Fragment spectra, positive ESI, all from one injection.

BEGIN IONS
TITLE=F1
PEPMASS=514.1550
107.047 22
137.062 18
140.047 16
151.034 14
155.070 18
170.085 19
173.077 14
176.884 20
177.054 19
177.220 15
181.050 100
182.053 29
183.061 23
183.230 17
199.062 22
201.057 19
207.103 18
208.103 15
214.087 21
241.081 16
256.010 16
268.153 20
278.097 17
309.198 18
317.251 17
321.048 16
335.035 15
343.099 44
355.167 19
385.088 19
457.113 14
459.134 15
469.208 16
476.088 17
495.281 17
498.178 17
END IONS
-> Tentative composition C22H28NO13+. RT 3.0 min.

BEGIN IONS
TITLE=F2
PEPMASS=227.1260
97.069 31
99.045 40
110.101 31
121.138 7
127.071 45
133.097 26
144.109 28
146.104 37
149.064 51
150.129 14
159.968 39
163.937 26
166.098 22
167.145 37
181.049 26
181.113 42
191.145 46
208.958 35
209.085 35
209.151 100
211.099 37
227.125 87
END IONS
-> Ion formula C10H20NaO4+; adduct and structure open. This ion alone may not settle the call. Some main peaks are unassigned, so the spectrum may be mixed. RT 2.8 min.

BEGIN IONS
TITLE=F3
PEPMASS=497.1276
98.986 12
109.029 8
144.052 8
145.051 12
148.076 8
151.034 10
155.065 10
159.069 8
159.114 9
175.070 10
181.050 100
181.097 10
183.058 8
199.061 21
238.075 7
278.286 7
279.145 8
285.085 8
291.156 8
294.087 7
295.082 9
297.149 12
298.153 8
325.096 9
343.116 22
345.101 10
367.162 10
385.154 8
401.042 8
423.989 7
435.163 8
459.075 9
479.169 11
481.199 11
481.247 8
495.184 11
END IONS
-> Tentative composition C22H25O13+. This scan alone may not settle the call. Confidence 0.77. RT 3.0 min.
Assigned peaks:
- 343.116 C19H19O6+ loss of C3H6O7
- 297.149 C19H21O3+ loss of C3H4O10
- 295.082 C14H15O7+
- 199.061 C9H11O5+
- 181.050 C9H9O4+
- 109.029 C6H5O2+
Structure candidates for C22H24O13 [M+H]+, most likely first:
- COc1cc(C(=O)OCC2OC(Oc3ccc(O)c(C(=O)O)c3)C(O)C(O)C2O)cc(OC)c1O: 7%
- COc1cc(C(=O)OCC2OC(Oc3cc(C(=O)O)ccc3O)C(O)C(O)C2O)cc(OC)c1O: 5%
- something else: 88%

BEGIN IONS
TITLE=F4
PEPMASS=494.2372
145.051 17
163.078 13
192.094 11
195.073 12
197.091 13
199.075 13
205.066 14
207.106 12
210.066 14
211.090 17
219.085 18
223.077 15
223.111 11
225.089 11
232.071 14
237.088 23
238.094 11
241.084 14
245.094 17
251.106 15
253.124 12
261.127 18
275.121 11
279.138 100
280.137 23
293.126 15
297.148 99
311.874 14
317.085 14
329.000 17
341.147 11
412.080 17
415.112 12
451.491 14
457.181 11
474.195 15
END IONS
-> Tentative composition C25H36NO9+. This scan alone may not settle the call. Confidence 0.79. RT 2.9 min.
Assigned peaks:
- 317.085 C13H17O9+ loss of C12H19N
- 297.148 C19H21O3+ loss of C6H15NO6
- 280.137 C11H22NO7+
- 261.127 C19H17O+
- 253.124 C17H17O2+
- 251.106 C17H15O2+
- 245.094 C18H13O+
- 241.084 C15H13O3+
- 225.089 C15H13O2+
- 223.111 C16H15O+
- 219.085 C9H15O6+
- 205.066 C15H9O+
- 199.075 C13H11O2+
- 145.051 C6H9O4+

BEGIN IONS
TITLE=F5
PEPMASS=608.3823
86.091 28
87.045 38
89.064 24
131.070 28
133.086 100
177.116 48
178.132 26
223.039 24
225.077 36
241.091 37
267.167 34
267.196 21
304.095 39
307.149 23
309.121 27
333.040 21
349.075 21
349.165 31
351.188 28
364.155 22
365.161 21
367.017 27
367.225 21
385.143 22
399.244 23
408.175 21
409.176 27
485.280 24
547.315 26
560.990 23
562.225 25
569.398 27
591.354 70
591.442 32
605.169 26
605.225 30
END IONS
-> Tentative composition C26H58NO14+. RT 3.0 min.

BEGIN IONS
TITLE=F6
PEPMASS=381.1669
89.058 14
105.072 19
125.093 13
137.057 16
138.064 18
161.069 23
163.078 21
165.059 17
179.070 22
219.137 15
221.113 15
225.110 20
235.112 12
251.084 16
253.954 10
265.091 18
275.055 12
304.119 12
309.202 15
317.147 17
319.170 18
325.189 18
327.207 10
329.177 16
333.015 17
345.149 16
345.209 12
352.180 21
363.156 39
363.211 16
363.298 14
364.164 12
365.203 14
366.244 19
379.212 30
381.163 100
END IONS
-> Tentative composition C21H26NaO5+. RT 3.1 min.

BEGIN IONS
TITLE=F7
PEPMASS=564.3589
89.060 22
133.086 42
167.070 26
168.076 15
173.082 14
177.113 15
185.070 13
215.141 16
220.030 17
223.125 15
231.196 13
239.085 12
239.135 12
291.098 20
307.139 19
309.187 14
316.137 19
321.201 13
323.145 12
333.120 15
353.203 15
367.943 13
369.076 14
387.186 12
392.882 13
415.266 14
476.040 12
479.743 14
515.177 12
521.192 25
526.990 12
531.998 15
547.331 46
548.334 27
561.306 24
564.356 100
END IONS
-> Tentative composition C24H54NO13+. RT 2.9 min.

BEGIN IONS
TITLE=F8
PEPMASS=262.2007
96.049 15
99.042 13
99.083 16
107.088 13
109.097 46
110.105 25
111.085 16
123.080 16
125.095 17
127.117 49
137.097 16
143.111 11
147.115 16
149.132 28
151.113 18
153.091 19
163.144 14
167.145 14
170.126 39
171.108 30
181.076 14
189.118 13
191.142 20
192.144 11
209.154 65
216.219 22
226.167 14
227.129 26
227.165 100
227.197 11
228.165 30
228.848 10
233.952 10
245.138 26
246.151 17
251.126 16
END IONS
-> Tentative composition C13H28NO4+. Some main peaks are unassigned, so the spectrum may be mixed. RT 3.0 min.

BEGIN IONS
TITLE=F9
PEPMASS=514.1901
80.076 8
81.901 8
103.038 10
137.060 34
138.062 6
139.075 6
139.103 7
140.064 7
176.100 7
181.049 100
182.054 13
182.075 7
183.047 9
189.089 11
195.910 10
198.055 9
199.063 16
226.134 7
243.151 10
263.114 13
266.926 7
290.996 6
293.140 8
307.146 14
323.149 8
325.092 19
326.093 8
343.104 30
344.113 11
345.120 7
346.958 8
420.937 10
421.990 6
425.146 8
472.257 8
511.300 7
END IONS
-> Tentative composition C23H32NO12+. Confidence 0.57. RT 2.9 min.
Assigned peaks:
- 343.104 C15H19O9+ loss of C8H13NO3
- 325.092 C15H17O8+ loss of C8H15NO4
- 323.149 C17H23O6+ loss of C6H9NO6
- 293.140 C16H21O5+
- 290.996 C9H7O11+
- 263.114 C11H19O7+
- 198.055 C12H8NO2+
- 181.049 C9H9O4+
- 139.075 C8H11O2+
- 137.060 C8H9O2+
- 103.038 C4H7O3+
Structure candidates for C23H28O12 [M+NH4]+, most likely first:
- COc1cc(C(=O)OCC2OC(OCCc3ccc(O)c(O)c3)C(O)C(O)C2O)cc(OC)c1O: 13%
- COc1cc(CO)ccc1OC1OC(COC(=O)c2cc(OC)c(O)c(OC)c2)C(O)C(O)C1O: 7%
- COc1cc(C(=O)OCC2OC(Oc3cc(CCO)ccc3O)C(O)C(O)C2O)cc(OC)c1O: 6%
- COc1cc(C(=O)OCC2OC(Oc3ccc(CCO)cc3O)C(O)C(O)C2O)cc(OC)c1O: 5%
- something else: 69%

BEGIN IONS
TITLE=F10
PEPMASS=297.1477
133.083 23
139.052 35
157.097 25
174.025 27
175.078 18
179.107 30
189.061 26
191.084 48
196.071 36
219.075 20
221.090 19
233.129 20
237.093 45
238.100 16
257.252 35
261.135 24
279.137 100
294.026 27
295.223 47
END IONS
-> Tentative composition C19H21O3+. This scan alone may not settle the call. Some main peaks are unassigned, so the spectrum may be mixed. RT 2.9 min.

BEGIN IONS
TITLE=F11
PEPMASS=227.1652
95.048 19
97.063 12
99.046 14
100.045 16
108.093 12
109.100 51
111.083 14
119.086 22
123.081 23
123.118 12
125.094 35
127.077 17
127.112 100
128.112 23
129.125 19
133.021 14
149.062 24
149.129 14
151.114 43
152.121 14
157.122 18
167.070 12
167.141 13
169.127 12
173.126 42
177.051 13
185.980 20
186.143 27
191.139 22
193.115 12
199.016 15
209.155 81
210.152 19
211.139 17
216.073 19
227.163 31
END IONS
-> Tentative composition C13H23O3+. Some main peaks are unassigned, so the spectrum may be mixed. RT 3.0 min.

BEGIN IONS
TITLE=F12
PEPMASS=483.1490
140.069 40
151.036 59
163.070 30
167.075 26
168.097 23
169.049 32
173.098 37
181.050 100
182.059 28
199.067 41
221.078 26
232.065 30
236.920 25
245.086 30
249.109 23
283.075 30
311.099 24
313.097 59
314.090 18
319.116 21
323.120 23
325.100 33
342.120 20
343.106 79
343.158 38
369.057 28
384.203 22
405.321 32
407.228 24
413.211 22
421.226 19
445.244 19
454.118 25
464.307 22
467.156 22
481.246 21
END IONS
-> Ion formula C22H27O12+; adduct and structure open. This scan alone may not settle the call. Some main peaks are unassigned, so the spectrum may be mixed. RT 3.0 min.

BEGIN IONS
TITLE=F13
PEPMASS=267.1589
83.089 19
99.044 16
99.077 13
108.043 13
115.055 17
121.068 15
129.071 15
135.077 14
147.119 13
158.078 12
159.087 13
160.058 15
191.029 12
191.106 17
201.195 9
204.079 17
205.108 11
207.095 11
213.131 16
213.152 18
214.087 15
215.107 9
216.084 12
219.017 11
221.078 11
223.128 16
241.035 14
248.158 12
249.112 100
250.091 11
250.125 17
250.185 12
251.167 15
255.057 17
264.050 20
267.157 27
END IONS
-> Tentative composition C15H23O4+. This scan alone may not settle the call. Some main peaks are unassigned, so the spectrum may be mixed. RT 2.9 min.

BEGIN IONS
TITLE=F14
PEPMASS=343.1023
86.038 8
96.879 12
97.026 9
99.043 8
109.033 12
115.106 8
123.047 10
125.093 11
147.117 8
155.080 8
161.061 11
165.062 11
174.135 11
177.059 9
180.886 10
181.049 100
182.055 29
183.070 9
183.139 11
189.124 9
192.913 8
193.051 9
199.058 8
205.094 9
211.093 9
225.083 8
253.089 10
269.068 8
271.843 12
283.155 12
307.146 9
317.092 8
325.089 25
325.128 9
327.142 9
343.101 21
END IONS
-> Tentative composition C15H19O9+. This scan alone may not settle the call. RT 2.9 min.

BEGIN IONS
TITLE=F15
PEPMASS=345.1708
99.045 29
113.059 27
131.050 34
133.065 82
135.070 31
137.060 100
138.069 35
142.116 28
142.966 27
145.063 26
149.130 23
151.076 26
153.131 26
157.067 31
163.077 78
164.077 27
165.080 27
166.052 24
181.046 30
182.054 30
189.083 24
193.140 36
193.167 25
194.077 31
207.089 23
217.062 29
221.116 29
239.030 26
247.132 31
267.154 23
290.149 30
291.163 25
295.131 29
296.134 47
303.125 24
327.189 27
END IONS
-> C20H25O5+; most likely C20H24O5 as [M+H]+. No structure assigned. Some main peaks are unassigned, so the spectrum may be mixed. RT 3.0 min.

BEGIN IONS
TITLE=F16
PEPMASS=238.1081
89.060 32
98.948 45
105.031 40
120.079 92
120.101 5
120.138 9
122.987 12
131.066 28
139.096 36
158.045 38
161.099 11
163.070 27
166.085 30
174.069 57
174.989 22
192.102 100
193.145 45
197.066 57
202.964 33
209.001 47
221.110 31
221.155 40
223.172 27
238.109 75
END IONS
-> C12H16NO4+; most likely C12H15NO4 as [M+H]+. No structure assigned. Some main peaks are unassigned, so the spectrum may be mixed. RT 2.9 min.

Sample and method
Organism: Homo sapiens
MS platform: maXis
Time: week 0.5
Material: skin swab, Arm
Method: C18 positive ESI, maXis Q-TOF
Clinical group: healthy
Treatment: personal products before study
Title: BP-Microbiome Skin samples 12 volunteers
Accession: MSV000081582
